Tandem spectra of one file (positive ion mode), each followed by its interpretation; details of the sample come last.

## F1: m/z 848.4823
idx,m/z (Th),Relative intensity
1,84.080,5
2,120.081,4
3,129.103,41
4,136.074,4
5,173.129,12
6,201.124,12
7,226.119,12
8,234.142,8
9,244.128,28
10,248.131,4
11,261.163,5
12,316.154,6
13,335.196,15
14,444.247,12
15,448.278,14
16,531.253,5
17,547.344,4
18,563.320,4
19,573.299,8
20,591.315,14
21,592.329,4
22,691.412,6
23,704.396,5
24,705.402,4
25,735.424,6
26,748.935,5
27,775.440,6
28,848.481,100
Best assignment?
Fragments with one fitting formula: 173.129 C8H17N2O2+, 129.103 C6H13N2O+, 120.081 C8H10N+. No formula scored well. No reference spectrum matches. Observed at 4.1 min.

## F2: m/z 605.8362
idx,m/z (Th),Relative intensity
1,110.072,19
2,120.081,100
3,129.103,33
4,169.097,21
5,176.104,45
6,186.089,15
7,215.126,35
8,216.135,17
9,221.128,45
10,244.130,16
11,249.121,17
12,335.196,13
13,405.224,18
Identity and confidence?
Fragments with one fitting formula: 129.103 C6H13N2O+, 120.081 C8H10N+. Commonly read as 120.081 (phenylalanine immonium), though other structures fit. No formula scored well. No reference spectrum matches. Observed at 4.3 min.

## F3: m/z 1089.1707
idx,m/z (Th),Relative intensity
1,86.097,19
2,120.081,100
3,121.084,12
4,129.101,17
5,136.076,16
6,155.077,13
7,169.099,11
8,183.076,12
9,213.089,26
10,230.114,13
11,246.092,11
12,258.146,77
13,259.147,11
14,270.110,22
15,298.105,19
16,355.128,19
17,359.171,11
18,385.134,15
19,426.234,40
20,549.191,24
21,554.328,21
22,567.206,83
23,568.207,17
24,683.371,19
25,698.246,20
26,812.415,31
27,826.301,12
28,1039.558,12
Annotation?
Fragments with one fitting formula: 120.081 C8H10N+, 86.097 C5H12N+. Commonly read as 120.081 (phenylalanine immonium), 86.097 (leucine or isoleucine immonium), though other structures fit. No formula scored well. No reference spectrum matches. Observed at 5.0 min.

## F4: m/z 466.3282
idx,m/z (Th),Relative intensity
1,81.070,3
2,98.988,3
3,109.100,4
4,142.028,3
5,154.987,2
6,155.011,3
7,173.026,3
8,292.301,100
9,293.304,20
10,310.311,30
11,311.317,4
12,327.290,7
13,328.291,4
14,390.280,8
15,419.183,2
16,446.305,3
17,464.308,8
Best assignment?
Probably LPE O-18:1, C23H48NO6P, as [M+H]+. (p = 0.89). Observed at 6.7 min.
Peaks:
  292.301 = C20H38N+ loss of C3H11O6P
  310.311 = C20H40NO+ loss of C3H9O5P
  327.290 = C20H39O3+ loss of C3H10NO3P
  390.280 = C20H41NO4P+ loss of C3H8O2

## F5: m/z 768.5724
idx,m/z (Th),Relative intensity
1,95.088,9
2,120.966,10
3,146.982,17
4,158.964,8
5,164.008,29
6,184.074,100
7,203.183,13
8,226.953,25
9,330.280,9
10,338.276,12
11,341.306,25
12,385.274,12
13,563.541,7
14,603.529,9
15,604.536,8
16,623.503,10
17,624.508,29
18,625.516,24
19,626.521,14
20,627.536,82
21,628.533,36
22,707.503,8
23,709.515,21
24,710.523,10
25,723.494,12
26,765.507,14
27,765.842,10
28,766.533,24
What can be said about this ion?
No formula scored well. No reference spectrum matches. Observed at 10.0 min.

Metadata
Sample origin: Mus musculus
Acquired on: impact
Preparation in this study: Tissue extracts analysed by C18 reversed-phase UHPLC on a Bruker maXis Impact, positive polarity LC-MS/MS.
Method: C18 RP-UHPLC positive maXis Impact
Material: vagina
Repository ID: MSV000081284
